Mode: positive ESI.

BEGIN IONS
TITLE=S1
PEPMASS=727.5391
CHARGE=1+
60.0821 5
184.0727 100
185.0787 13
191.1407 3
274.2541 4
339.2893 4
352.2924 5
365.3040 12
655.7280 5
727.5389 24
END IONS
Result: Tentative composition C40H76N2O7P+. Another ion of the same compound would help confirm this. Estimated probability 0.67. RT 507 s.
Fragment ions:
- 184.0727 C5H15NO4P+
- 365.3040 C23H41O3+
- 727.5389 C40H76N2O7P+ (precursor)

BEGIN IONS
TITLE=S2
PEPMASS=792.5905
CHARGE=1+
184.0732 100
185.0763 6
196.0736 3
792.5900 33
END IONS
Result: Likely formula C46H82NO7P ([M+H]+, ion C46H83NO7P+). Class: Glycerophospholipids. Estimated probability 0.87. RT 512 s.
Fragment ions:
- 184.0732 C5H15NO4P+
- 792.5900 C46H83NO7P+ (precursor)

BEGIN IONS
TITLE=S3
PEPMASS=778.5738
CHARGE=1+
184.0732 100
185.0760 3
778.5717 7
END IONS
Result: Likely formula C45H80NO7P ([M+H]+, ion C45H81NO7P+). Class: Glycerophospholipids. Estimated probability 0.72. RT 515 s.
Fragment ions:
- 184.0732 C5H15NO4P+
- 778.5717 C45H81NO7P+ (precursor)

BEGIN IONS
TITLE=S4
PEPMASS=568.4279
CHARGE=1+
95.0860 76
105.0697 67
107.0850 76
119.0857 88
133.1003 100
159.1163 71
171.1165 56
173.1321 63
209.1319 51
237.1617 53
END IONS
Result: Low-mass fragments fit 173.1321 C13H17+, 171.1165 C13H15+, 159.1163 C12H15+, 133.1003 C10H13+, 119.0857 C9H11+, 107.0850 C8H11+, 105.0697 C8H9+, 95.0860 C7H11+. Formula: undetermined. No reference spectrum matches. RT 521 s.

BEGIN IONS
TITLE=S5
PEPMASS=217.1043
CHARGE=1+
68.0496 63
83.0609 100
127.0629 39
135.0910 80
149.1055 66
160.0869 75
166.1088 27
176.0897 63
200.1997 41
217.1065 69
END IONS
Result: Low-mass fragments fit 135.0910 C8H11N2+, 68.0496 C4H6N+. Formula: undetermined. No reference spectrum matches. RT 523 s.

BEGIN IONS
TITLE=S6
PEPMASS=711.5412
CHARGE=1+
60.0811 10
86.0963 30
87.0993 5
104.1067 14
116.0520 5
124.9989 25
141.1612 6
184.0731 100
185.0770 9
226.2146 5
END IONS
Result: A weak lead: SM 35:4;O2, C40H75N2O6P, [M+H]+. This scan alone may not settle the call. Estimated probability 0.55. RT 542 s.
Fragment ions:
- 60.0811 C3H10N+
- 86.0963 C5H12N+
- 104.1067 C5H14NO+
- 184.0731 C5H15NO4P+

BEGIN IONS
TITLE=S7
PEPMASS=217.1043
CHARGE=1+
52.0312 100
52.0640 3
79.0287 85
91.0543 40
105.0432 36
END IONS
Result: Low-mass fragments fit 91.0543 C7H7+, 79.0287 C4H3N2+. Formula: undetermined. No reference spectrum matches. RT 741 s.

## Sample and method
Organism or sample type: Tunicata
Mass spectrometer: 6545 Q-TOF LC/MS
Study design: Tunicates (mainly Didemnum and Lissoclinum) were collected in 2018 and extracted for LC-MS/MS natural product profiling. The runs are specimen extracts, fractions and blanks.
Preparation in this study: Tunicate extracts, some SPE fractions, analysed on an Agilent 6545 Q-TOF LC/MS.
Method: Agilent 6545 Q-TOF LC/MS
Material: tunicate
Data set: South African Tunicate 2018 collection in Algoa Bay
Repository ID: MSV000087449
